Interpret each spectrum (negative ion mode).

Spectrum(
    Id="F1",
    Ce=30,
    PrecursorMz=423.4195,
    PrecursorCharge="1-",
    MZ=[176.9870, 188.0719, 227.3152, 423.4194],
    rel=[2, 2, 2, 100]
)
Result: The ion is C28H55O2-. This scan alone may not settle the call. Observed at 6.7 min.

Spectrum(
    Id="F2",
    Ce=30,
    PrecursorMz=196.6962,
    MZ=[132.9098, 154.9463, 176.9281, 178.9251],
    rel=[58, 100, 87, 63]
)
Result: Likely inorganic or metal-containing ion. Estimated probability 0.65. Observed at 6.9 min.

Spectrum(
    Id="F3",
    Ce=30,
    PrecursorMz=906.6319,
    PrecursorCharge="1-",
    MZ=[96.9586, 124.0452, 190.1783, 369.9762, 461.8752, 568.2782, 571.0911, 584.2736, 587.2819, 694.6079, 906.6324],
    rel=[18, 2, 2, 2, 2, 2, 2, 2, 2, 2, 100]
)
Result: Likely formula C48H93NO12S ([M-H]-, ion C48H92NO12S-). Likely class: Sphingolipids. Estimated probability 0.81. Observed at 5.9 min.
Annotated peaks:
96.9586 HO4S-
568.2782 C25H46NO11S-
584.2736 C25H46NO12S-
694.6079 C46H80NO3-
906.6324 C48H92NO12S- precursor

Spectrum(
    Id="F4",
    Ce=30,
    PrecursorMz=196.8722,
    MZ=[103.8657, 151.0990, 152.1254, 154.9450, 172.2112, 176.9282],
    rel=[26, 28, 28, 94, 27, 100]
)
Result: Likely inorganic or metal-containing ion. Estimated probability 0.65. Observed at 6.9 min.

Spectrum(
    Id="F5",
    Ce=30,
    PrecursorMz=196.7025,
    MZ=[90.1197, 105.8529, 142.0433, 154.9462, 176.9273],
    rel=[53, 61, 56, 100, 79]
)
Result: Likely inorganic or metal-containing ion. Estimated probability 0.65. Observed at 6.9 min.

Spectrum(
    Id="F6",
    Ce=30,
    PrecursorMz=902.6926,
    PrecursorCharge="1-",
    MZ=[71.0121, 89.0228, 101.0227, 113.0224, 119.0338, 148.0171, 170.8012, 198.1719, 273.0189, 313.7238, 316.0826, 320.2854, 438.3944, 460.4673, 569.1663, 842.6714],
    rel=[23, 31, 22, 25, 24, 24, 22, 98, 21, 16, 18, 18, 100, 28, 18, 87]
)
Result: Probably HexCer 42:1;O4, C48H93NO10, as [M+CH3COO]-. Observed at 6.9 min.

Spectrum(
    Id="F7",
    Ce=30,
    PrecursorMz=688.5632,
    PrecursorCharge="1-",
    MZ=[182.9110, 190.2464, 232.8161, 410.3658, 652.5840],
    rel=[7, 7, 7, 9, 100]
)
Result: Likely inorganic or metal-containing ion. Estimated probability 0.65. Observed at 6.7 min.

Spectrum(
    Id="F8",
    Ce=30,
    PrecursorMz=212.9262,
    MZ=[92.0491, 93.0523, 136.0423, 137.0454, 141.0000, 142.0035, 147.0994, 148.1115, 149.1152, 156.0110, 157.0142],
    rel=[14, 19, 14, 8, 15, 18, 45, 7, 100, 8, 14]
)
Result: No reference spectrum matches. Formula: undetermined. The spectrum may be mixed. Observed at 6.7 min.

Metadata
Organism: Homo sapiens
MS platform: Thermo Q Exactive Plus Orbitrap
Preparation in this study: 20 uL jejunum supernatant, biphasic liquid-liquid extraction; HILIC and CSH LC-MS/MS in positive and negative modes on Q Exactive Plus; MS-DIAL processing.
Time: time point 7
Method: CSH, negative mode
Material: jejunum lumen supernatant
Sample metadata: factor: Time point 7
Data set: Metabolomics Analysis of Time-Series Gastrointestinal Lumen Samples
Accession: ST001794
